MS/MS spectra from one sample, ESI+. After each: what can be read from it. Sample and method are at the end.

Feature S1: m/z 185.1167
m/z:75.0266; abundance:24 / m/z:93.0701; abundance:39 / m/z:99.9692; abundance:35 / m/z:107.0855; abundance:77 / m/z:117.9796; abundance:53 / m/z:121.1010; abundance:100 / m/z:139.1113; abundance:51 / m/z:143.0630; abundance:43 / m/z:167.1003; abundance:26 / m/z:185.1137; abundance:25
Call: Likely formula C10H16O3 ([M+H]+, ion C10H17O3+). tR 7.6 min.
Peak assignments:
  93.0701 C7H9+
  107.0855 C8H11+
  121.1010 C9H13+
  139.1113 C9H15O+

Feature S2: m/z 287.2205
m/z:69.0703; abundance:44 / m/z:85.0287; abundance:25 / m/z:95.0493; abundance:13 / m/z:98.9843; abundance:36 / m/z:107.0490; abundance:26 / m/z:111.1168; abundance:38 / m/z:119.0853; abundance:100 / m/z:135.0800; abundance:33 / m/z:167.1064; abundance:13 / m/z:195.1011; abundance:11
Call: Likely formula C16H30O4 ([M+H]+, ion C16H31O4+). tR 7.6 min.
Peak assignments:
  69.0703 C5H9+
  85.0287 C4H5O2+
  95.0493 C6H7O+
  107.0490 C7H7O+
  111.1168 C8H15+
  119.0853 C9H11+
  135.0800 C9H11O+

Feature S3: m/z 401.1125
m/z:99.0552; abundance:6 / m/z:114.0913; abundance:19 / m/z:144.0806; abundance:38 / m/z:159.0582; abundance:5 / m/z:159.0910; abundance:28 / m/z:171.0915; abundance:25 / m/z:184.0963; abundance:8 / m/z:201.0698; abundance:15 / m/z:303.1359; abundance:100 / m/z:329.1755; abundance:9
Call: [M+H]+ of C13H25N2O8PS; best candidate, uncertain: S-acetylphosphopantotheine, CC(=O)SCCNC(=O)CCNC(=O)C(O)C(C)(C)COP(=O)(O)O. tR 7.6 min.
Peak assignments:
  99.0552 C4H7N2O+
  114.0913 C6H12NO+
  144.0806 C10H10N+
  159.0582 C6H11N2OS+
  159.0910 C10H11N2+
  171.0915 C11H11N2+
  184.0963 C9H14NO3+
  303.1359 C13H23N2O4S+
Ranked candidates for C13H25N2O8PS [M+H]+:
  0.59 S-acetylphosphopantotheine, CC(=O)SCCNC(=O)CCNC(=O)C(O)C(C)(C)COP(=O)(O)O
  0.41 other

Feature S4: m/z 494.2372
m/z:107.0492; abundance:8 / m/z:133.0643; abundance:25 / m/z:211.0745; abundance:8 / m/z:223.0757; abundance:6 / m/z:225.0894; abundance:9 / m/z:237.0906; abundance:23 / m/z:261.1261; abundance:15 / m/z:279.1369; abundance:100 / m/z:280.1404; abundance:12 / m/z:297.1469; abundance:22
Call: Likely formula C25H32O9 ([M+NH4]+, ion C25H36NO9+). Much of the strong signal is not assigned to this ion. tR 7.6 min.

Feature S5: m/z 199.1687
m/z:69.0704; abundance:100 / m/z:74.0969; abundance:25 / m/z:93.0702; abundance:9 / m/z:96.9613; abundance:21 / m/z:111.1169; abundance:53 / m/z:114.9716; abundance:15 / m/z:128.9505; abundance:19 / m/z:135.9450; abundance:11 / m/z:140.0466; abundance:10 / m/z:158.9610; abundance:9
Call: Likely formula C12H22O2 ([M+H]+, ion C12H23O2+). tR 7.6 min.
Peak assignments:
  69.0704 C5H9+
  93.0702 C7H9+
  111.1169 C8H15+

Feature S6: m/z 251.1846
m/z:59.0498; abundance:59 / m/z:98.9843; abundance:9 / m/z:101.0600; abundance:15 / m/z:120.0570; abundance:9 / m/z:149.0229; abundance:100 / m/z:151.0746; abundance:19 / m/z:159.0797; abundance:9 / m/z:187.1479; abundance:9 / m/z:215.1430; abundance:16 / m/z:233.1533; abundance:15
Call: Tentative composition C12H27O5+. This scan alone may not settle the call. Much of the strong signal is not assigned to this ion. tR 7.6 min.

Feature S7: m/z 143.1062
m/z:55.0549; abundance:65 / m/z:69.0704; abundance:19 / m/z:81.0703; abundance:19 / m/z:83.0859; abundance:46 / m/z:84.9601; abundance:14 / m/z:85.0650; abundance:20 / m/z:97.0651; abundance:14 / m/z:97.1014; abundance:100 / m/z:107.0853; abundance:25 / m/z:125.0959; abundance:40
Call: Likely formula C8H14O2 ([M+H]+, ion C8H15O2+). tR 7.6 min.
Peak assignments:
  55.0549 C4H7+
  69.0704 C5H9+
  81.0703 C6H9+
  83.0859 C6H11+
  85.0650 C5H9O+
  97.0651 C6H9O+
  97.1014 C7H13+
  107.0853 C8H11+
  125.0959 C8H13O+

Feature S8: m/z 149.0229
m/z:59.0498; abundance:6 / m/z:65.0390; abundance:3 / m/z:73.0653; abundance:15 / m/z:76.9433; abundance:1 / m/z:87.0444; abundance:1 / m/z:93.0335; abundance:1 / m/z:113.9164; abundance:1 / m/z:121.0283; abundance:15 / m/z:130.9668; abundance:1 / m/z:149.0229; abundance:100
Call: Composition C8H5O3+; not identified further. tR 7.7 min.

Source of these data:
The study covers: Bacteria, Fungi
MS platform: Q Exactive Plus
Sample: material: building material coupon swab; setting: high humidity chamber (94% relative humidity)
Data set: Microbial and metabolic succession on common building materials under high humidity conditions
